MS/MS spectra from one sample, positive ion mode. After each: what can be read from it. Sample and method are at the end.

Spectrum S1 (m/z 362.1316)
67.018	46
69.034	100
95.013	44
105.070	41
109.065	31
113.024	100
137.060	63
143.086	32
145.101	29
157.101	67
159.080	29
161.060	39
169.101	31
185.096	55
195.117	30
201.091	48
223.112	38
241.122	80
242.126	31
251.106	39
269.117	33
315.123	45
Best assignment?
Composition C19H21O7+; not identified further. The selected precursor is its M+1 isotope peak. It comes off at 2.5 min.

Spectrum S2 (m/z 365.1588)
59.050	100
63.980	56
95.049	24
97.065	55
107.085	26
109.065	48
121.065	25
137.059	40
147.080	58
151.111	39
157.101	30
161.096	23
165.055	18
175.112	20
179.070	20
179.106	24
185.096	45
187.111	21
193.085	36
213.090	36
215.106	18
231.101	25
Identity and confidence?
By mass alone: 157.101 C12H13+, 109.065 C7H9O+, 107.085 C8H11+, 97.065 C6H9O+, 95.049 C6H7O+, 59.050 C3H7O+. It comes off at 2.5 min.

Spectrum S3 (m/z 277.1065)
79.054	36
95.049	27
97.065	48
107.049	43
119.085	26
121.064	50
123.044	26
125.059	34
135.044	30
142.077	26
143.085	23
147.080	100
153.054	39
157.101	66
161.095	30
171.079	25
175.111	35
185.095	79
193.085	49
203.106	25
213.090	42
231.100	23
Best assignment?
By mass alone: 143.085 C11H11+, 119.085 C9H11+, 107.049 C7H7O+, 97.065 C6H9O+, 95.049 C6H7O+, 79.054 C6H7+. It comes off at 2.5 min.

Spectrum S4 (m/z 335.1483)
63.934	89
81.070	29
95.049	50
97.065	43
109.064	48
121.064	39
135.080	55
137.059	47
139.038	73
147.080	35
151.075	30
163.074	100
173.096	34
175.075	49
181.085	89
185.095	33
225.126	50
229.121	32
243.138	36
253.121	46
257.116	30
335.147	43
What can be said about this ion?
By mass alone: 95.049 C6H7O+, 81.070 C6H9+. It comes off at 2.5 min.

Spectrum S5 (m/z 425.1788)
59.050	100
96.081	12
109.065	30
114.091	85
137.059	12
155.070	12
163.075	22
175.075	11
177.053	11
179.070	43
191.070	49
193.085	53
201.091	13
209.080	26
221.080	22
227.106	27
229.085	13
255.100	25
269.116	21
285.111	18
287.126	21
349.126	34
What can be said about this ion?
By mass alone: 96.081 C6H10N+, 59.050 C3H7O+. It comes off at 2.5 min.

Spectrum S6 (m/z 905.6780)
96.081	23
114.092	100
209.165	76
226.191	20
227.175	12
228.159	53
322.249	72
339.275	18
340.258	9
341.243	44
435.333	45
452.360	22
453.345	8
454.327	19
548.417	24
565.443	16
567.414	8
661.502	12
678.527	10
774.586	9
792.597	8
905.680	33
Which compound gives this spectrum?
By mass alone: 114.092 C6H12NO+, 96.081 C6H10N+. It comes off at 2.5 min.

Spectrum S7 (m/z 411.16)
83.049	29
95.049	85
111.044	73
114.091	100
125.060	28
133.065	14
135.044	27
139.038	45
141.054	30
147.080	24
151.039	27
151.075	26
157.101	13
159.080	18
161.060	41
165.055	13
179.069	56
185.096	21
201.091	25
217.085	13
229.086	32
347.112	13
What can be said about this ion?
By mass alone: 157.101 C12H13+, 125.060 C7H9O2+, 114.091 C6H12NO+, 111.044 C6H7O2+, 95.049 C6H7O+, 83.049 C5H7O+. It comes off at 2.5 min.

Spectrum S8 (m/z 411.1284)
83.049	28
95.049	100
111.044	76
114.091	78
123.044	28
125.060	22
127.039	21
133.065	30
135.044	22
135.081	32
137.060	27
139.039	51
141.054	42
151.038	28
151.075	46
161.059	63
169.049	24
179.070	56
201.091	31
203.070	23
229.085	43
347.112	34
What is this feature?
By mass alone: 135.081 C9H11O+, 127.039 C6H7O3+, 125.060 C7H9O2+, 123.044 C7H7O2+, 114.091 C6H12NO+, 111.044 C6H7O2+, 95.049 C6H7O+, 83.049 C5H7O+. It comes off at 2.5 min.

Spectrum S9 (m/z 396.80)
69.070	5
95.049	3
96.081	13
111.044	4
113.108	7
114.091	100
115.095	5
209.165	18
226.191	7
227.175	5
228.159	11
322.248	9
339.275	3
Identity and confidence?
By mass alone: 114.091 C6H12NO+, 113.108 C6H13N2+, 96.081 C6H10N+. It comes off at 2.6 min.

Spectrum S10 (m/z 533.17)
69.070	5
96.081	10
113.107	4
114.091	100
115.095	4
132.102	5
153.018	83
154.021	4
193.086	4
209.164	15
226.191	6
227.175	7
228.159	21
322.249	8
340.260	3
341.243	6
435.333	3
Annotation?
By mass alone: 114.091 C6H12NO+, 96.081 C6H10N+, 69.070 C5H9+. It comes off at 2.6 min.

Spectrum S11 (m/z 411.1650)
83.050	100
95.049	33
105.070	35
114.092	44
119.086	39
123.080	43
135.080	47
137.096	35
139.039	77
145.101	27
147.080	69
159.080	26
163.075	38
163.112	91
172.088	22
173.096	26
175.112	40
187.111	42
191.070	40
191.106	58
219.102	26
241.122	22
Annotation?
By mass alone: 145.101 C11H13+, 137.096 C9H13O+, 123.080 C8H11O+, 119.086 C9H11+, 114.092 C6H12NO+, 105.070 C8H9+, 95.049 C6H7O+, 83.050 C5H7O+. It comes off at 2.6 min.

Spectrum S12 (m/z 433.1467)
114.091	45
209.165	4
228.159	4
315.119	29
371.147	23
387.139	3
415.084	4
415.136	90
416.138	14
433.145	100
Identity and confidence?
By mass alone: 114.091 C6H12NO+. It comes off at 2.6 min.

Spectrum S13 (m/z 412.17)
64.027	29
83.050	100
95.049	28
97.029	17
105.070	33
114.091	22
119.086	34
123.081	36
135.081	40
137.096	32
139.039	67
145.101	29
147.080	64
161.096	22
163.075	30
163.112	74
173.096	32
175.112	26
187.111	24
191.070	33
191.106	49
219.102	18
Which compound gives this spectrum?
By mass alone: 145.101 C11H13+, 135.081 C9H11O+, 123.081 C8H11O+, 119.086 C9H11+, 105.070 C8H9+, 97.029 C5H5O2+, 95.049 C6H7O+, 83.050 C5H7O+. It comes off at 2.6 min.

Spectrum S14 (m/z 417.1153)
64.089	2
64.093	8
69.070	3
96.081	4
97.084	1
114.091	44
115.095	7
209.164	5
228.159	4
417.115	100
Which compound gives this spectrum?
By mass alone: 114.091 C6H12NO+, 96.081 C6H10N+, 69.070 C5H9+. It comes off at 2.6 min.

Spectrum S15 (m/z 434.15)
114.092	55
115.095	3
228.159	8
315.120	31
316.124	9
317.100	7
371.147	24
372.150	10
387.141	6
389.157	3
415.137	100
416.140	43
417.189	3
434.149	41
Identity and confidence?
Best ion formula, uncertain: C20H26NaO9+. The selected precursor is its M+1 isotope peak. It comes off at 2.6 min.

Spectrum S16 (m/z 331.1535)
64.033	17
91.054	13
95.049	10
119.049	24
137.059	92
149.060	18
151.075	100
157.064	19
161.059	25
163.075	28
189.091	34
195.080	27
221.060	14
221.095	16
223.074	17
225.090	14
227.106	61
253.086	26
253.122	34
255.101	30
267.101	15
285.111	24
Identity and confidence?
By mass alone: 95.049 C6H7O+, 91.054 C7H7+. It comes off at 2.7 min.

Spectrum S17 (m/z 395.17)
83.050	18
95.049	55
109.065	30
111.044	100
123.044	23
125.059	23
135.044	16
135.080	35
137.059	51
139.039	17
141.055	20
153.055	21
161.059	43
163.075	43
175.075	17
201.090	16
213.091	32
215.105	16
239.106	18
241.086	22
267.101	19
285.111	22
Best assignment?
By mass alone: 123.044 C7H7O2+, 111.044 C6H7O2+, 109.065 C7H9O+, 95.049 C6H7O+, 83.050 C5H7O+. It comes off at 2.7 min.

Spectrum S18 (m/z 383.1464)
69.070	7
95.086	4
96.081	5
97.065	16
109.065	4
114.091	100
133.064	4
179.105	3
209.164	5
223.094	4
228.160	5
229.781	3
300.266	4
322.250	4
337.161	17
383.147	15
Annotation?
By mass alone: 114.091 C6H12NO+, 97.065 C6H9O+, 96.081 C6H10N+, 69.070 C5H9+. It comes off at 2.7 min.

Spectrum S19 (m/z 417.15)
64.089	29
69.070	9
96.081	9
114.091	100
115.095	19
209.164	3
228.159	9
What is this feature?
By mass alone: 114.091 C6H12NO+, 96.081 C6H10N+, 69.070 C5H9+. It comes off at 2.7 min.

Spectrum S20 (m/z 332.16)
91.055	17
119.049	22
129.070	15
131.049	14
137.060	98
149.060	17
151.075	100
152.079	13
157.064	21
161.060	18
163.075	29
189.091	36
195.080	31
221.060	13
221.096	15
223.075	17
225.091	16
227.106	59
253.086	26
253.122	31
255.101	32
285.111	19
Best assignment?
Probably not a sample metabolite as such: calcium adduct ion, CaC11H29N2O5Na+. It comes off at 2.7 min.

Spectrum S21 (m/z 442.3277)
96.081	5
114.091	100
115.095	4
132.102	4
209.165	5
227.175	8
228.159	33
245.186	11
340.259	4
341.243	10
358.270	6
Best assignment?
By mass alone: 114.091 C6H12NO+. It comes off at 2.7 min.

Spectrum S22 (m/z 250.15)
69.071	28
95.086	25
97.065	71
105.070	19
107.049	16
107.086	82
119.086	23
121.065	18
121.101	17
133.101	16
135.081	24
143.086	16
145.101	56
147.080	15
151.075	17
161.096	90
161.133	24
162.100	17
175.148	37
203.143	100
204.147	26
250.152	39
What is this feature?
No annotation. It comes off at 2.7 min.

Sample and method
Organism: Euphorbiaceae
Mass spectrometer: Q-Exactive Plus
Preparation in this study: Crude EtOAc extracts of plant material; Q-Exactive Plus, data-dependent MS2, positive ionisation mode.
This injection: method: Q-Exactive Plus, ddMS2, positive mode; setting: New Caledonia; extract: ethyl acetate; material: plant crude extract
Project: New Caledonian Euphorbiaceae part1
